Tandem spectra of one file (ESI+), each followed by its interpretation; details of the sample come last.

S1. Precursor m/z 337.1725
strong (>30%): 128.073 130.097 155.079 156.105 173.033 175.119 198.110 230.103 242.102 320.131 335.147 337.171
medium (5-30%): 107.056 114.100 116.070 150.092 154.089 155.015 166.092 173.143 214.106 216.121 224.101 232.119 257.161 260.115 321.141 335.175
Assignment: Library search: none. No confident formula. Neutral losses: C6H10O5 to 175.119. By mass alone: 150.092 C9H12NO+, 116.070 C5H10NO2+. tR 0.3 min.

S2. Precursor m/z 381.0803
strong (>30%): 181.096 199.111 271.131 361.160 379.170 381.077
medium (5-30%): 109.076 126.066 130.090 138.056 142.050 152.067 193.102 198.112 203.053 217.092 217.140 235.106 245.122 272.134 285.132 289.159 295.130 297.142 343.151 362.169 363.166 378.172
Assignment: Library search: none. No confident formula. By mass alone: 142.050 C6H8NO3+, 138.056 C7H8NO2+, 109.076 C6H9N2+. tR 0.3 min.

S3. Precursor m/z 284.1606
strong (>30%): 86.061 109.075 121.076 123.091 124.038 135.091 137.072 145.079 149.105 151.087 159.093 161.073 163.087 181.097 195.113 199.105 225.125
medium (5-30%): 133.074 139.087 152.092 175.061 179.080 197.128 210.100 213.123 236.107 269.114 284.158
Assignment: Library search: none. Ranked ion formulas (unconfirmed): C13H22N3O4+ (score 0.89, explains 86%). If right, neutral C13H21N3O4, [M+H]+. Under C13H22N3O4+: assigned ions: 225.125 C11H17N2O3+, 213.123 C10H17N2O3+, 197.128 C10H17N2O2+, 195.113 C10H15N2O2+, 181.097 C9H13N2O2+, 179.080 C9H11N2O2+, 163.087 C9H11N2O+, 159.093 C10H11N2+, 152.092 C5H14NO4+, 151.087 C8H11N2O+, 139.087 C7H11N2O+, 137.072 C7H9N2O+, 135.091 C8H11N2+, 124.038 C6H6NO2+, 123.091 C7H11N2+, 121.076 C7H9N2+, 109.075 C6H9N2+, 86.061 C4H8NO+. tR 0.3 min.

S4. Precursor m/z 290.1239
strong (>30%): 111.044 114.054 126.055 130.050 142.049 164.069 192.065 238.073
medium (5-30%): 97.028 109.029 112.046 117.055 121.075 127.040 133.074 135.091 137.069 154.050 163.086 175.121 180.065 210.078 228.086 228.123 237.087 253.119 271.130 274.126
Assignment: Tentative composition C12H20NO7+. tR 0.4 min.
Fragment ions: 97.028 C5H5O2+; 109.029 C6H5O2+; 111.044 C6H7O2+; 114.054 C5H8NO2+; 117.055 C5H9O3+; 126.055 C6H8NO2+; 127.040 C6H7O3+; 130.050 C5H8NO3+; 142.049 C6H8NO3+; 154.050 C7H8NO3+; 164.069 C9H10NO2+; 180.065 C9H10NO3+; 192.065 C10H10NO3+ loss of C2H10O4; 228.086 C10H14NO5+ loss of C2H6O2; 228.123 C11H18NO4+ loss of CH2O3

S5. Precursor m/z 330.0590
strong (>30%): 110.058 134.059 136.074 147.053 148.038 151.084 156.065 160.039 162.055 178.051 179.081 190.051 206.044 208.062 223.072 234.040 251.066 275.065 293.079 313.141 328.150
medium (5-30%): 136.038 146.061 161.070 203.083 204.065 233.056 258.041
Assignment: Tentative composition C11H17KNO8+. Another ion of the same compound would help confirm this. tR 0.4 min.
Fragment ions: 134.059 C8H8NO+; 136.038 C7H6NO2+; 156.065 C7H10NO3+; 160.039 C9H6NO2+; 162.055 C9H8NO2+; 190.051 C10H8NO3+; 208.062 C10H10NO4+; 223.072 C10H16KO3+

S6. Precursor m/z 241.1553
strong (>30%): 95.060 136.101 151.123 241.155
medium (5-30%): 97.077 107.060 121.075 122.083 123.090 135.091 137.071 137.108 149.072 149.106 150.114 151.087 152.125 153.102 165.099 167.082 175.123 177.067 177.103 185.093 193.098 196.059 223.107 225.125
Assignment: Likely formula C12H20N2O3 ([M+H]+, ion C12H21N2O3+). tR 0.5 min.
Fragment ions: 95.060 C5H7N2+; 107.060 C6H7N2+; 121.075 C7H9N2+; 122.083 C7H10N2+•; 135.091 C8H11N2+; 137.071 C7H9N2O+; 137.108 C8H13N2+; 149.106 C9H13N2+ loss of C3H8O3; 150.114 C9H14N2+•; 151.087 C8H11N2O+ loss of C4H10O2; 151.123 C9H15N2+ loss of C3H6O3; 153.102 C8H13N2O+ loss of C4H8O2; 167.082 C8H11N2O2+ loss of C4H10O; 175.123 C11H15N2+ loss of CH6O3; 177.103 C10H13N2O+ loss of C2H8O2; 185.093 C8H13N2O3+ loss of C4H8; 193.098 C10H13N2O2+ loss of C2H8O; 241.155 precursor

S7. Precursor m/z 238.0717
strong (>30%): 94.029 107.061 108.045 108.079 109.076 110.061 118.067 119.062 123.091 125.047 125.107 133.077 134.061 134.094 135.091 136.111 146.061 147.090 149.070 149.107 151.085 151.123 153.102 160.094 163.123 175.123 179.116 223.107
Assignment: Tentative composition C11H12NO5+. A better scan would help confirm this. Much of the strong signal is not assigned to this ion. tR 0.5 min.

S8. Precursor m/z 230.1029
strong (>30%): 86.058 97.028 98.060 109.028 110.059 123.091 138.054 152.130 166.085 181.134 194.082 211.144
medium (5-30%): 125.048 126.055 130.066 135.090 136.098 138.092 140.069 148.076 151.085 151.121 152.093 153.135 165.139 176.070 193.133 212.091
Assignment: Tentative composition C10H16NO5+. tR 0.6 min.
Candidates for C10H17NO6 [M+H-H2O]+, with the chance of each: 1-[(2,3,4,5-tetrahydroxyoxan-2-yl)methyl]pyrrolidin-2-one, O=C1CCCN1CC1(O)OCC(O)C(O)C1O 0.10; something else 0.90
Fragment ions: 97.028 C5H5O2+; 98.060 C5H8NO+; 109.028 C6H5O2+; 110.059 C6H8NO+; 125.048 C6H7NO2+•; 126.055 C6H8NO2+; 130.066 C9H8N+; 138.054 C7H8NO2+ loss of C3H8O3; 138.092 C8H12NO+ loss of C2H4O4; 140.069 C7H10NO2+ loss of C3H6O3; 148.076 C9H10NO+ loss of CH6O4; 166.085 C9H12NO2+ loss of CH2O2 + H2O; 176.070 C10H10NO2+ loss of 3 H2O; 194.082 C10H12NO3+ loss of 2 H2O; 212.091 C10H14NO4+ loss of H2O

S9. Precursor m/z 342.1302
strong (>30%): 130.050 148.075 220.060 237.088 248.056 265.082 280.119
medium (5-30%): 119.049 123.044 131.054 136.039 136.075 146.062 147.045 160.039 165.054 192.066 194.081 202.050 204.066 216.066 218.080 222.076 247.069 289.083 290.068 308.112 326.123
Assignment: Likely formula C14H16N2O7 ([M+NH4]+, ion C14H20N3O7+). tR 0.6 min.
Fragment ions: 119.049 C8H7O+; 123.044 C7H7O2+; 130.050 C5H8NO3+; 136.039 C7H6NO2+; 136.075 C8H10NO+; 147.045 C9H7O2+; 148.075 C9H10NO+; 160.039 C9H6NO2+; 165.054 C9H9O3+; 192.066 C10H10NO3+; 194.081 C10H12NO3+; 202.050 C11H8NO3+; 204.066 C11H10NO3+; 216.066 C12H10NO3+; 218.080 C12H12NO3+; 220.060 C11H10NO4+; 222.076 C11H12NO4+; 237.088 C11H13N2O4+; 247.069 C12H11N2O4+ loss of C2H9NO3; 248.056 C12H10NO5+ loss of C2H10N2O2; 265.082 C12H13N2O5+ loss of C2H7NO2; 289.083 C14H13N2O5+ loss of 2 H2O + NH3

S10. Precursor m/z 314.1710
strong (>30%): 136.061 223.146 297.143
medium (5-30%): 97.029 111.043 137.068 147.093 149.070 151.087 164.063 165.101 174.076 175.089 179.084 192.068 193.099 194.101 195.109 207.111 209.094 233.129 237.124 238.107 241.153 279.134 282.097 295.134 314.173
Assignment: Likely formula C14H20N2O5 ([M+NH4]+, ion C14H24N3O5+). A better scan would help confirm this. tR 0.7 min.
Fragment ions: 97.029 C5H5O2+; 136.061 C4H10NO4+; 147.093 C9H11N2+; 149.070 C8H9N2O+; 151.087 C8H11N2O+; 174.076 C7H12NO4+; 194.101 C7H16NO5+; 207.111 C11H15N2O2+; 209.094 C13H11N3+•; 233.129 C13H17N2O2+ loss of CH7NO3; 237.124 C12H17N2O3+ loss of C2H7NO2; 238.107 C12H16NO4+ loss of C2H8N2O; 241.153 C12H21N2O3+ loss of C2H3NO2; 279.134 C14H19N2O4+ loss of H2O + NH3; 297.143 C14H21N2O5+ loss of NH3; 314.173 precursor

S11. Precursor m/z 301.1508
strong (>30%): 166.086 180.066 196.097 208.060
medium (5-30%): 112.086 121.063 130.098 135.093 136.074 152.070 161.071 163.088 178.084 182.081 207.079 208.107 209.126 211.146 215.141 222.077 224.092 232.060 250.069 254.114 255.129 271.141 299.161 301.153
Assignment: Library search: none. No confident formula. Neutral losses: CH2O to 271.141. tR 0.7 min.

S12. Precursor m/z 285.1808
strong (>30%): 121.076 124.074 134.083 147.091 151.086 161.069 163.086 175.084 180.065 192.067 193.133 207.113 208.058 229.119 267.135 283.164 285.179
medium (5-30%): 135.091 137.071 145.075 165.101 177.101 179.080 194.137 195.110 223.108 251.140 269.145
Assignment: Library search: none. Ranked ion formulas (unconfirmed): C14H25N2O4+ (score 0.18, explains 63%). Neutral losses: C4H8 to 229.119. By mass alone: 121.076 C7H9N2+. tR 0.7 min.

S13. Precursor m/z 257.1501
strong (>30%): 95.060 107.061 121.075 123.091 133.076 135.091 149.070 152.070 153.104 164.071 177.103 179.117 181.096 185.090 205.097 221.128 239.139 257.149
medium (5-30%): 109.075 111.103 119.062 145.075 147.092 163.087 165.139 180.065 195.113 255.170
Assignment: Tentative composition C12H21N2O4+. tR 0.8 min.
Fragment ions: 95.060 C5H7N2+; 107.061 C6H7N2+; 109.075 C6H9N2+; 119.062 C7H7N2+; 121.075 C7H9N2+; 123.091 C7H11N2+; 133.076 C8H9N2+; 135.091 C8H11N2+; 145.075 C9H9N2+; 147.092 C9H11N2+; 152.070 C8H10NO2+; 163.087 C9H11N2O+ loss of C3H10O3; 164.071 C9H10NO2+ loss of C3H11NO2; 165.139 C10H17N2+ loss of C2H4O4; 177.103 C10H13N2O+ loss of C2H8O3; 179.117 C10H15N2O+ loss of C2H6O3; 180.065 C9H10NO3+ loss of C3H11NO; 181.096 C9H13N2O2+ loss of C3H8O2; 195.113 C10H15N2O2+ loss of C2H6O2; 205.097 C11H13N2O2+ loss of CH8O2; 221.128 C12H17N2O2+ loss of 2 H2O; 239.139 C12H19N2O3+ loss of H2O; 257.149 precursor

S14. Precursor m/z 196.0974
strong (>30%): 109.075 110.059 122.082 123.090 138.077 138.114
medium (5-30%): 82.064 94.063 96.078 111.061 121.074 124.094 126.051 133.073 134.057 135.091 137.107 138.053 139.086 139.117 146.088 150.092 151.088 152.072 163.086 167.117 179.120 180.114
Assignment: Tentative composition C10H14NO3+. Much of the strong signal is not assigned to this ion. tR 0.8 min.

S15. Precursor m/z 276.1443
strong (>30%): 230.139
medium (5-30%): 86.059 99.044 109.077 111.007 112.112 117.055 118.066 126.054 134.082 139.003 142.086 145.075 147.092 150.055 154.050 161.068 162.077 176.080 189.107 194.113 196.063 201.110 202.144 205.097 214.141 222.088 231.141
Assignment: Tentative composition C12H22NO6+. A better scan would help confirm this. tR 0.8 min.
Fragment ions: 86.059 C4H8NO+; 99.044 C5H7O2+; 111.007 C5H3O3+; 112.112 C7H14N+; 117.055 C5H9O3+; 118.066 C8H8N+; 126.054 C6H8NO2+; 134.082 C5H12NO3+; 142.086 C7H12NO2+; 150.055 C8H8NO2+; 162.077 C6H12NO4+; 202.144 C10H20NO3+ loss of C2H2O3; 230.139 C11H20NO4+ loss of CH2O2

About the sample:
Organism: Solanum tuberosum
MS platform: maXis Impact
Study design: Metabolites of potato tubers were profiled by C18 LC-MS/MS in positive mode. Six potato types with white, red or purple flesh were compared after six processing methods (raw, baked, fried, chipped, microwaved, steamed), with three replicates each.
Preparation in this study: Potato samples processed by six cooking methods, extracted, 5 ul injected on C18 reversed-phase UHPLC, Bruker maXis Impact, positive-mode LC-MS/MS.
Treatment: Chips
Method: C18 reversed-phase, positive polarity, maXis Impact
Material: potato tuber
Strain: All Red
Flesh color: Red
Title: Potato Metabolites - C18-LC-MS/MS - Positive Polarity
MassIVE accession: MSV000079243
